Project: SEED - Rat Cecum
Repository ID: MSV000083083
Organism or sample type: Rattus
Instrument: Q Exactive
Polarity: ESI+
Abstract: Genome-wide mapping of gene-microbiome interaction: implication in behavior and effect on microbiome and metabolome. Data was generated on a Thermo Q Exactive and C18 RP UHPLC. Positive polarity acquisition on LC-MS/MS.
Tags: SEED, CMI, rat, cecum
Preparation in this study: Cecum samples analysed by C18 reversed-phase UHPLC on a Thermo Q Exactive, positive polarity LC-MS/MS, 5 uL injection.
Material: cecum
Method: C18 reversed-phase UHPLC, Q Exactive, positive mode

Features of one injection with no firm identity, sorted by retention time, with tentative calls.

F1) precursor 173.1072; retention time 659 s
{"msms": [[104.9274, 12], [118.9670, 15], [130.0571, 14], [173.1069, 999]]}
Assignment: The ion is C11H13N2+. A better scan would help confirm this.

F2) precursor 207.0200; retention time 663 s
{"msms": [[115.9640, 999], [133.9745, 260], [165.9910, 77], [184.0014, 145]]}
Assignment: Likely inorganic or metal-containing ion. A better scan would help confirm this.

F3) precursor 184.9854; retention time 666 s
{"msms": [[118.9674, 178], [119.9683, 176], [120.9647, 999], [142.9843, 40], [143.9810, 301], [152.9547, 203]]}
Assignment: Likely inorganic or metal-containing ion.

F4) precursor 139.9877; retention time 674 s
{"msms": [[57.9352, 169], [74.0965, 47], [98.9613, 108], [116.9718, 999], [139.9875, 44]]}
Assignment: Likely inorganic or metal-containing ion.

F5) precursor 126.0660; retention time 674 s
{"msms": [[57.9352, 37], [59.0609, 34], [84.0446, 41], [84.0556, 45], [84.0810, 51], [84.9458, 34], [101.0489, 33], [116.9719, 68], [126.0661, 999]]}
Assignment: Precursor loses C2H2O to 84.0556. C5H8N3O+; most likely C5H7N3O as [M+H]+. No structure assigned.

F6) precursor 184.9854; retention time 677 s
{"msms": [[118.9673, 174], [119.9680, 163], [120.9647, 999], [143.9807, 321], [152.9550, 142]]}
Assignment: Likely inorganic or metal-containing ion.

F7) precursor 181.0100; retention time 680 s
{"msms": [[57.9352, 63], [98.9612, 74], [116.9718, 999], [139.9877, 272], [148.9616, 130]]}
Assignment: Likely inorganic or metal-containing ion.

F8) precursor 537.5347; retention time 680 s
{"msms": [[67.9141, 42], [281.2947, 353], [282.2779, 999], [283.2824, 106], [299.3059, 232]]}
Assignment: [M+H]+ of C34H68N2O2; a weak lead is N-[2-(hexadecanoylamino)ethyl]hexadecanamide, CCCCCCCCCCCCCCCC(=O)NCCNC(=O)CCCCCCCCCCCCCCC or something close to it. Class: Fatty Acyls.
Possible structures for C34H68N2O2 [M+H]+ (probability): N-[2-(hexadecanoylamino)ethyl]hexadecanamide, CCCCCCCCCCCCCCCC(=O)NCCNC(=O)CCCCCCCCCCCCCCC: 0.68 | something else: 0.32
